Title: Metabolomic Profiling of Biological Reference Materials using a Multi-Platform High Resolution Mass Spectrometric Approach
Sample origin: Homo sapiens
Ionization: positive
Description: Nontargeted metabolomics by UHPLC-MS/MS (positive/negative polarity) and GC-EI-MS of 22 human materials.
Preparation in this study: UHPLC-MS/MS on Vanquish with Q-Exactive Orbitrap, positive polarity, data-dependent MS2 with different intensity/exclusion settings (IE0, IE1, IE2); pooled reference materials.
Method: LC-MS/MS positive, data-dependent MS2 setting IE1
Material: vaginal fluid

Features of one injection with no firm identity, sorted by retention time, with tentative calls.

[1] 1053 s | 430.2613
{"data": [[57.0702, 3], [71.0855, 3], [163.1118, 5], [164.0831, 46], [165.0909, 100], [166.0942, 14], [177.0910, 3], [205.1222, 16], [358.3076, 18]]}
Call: Candidate ion formulas, none certain: C22H40NO5S+, score 0.63; C25H37ClN3O+, score 0.13. If C22H40NO5S+: main product ions: 205.1222 C13H17O2+, 165.0909 C10H13O2+, 163.1118 C11H15O+. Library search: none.

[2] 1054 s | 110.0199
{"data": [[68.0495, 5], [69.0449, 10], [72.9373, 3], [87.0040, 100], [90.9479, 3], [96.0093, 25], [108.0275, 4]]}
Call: Reads as magnesium adduct ion (MgC2H4N3O+). This scan alone may not settle the call. Confidence 0.90.

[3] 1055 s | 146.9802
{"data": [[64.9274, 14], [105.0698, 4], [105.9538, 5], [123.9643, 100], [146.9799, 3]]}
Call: Reads as magnesium adduct ion (MgC2H4N2O2Cl+). Confidence 0.69.
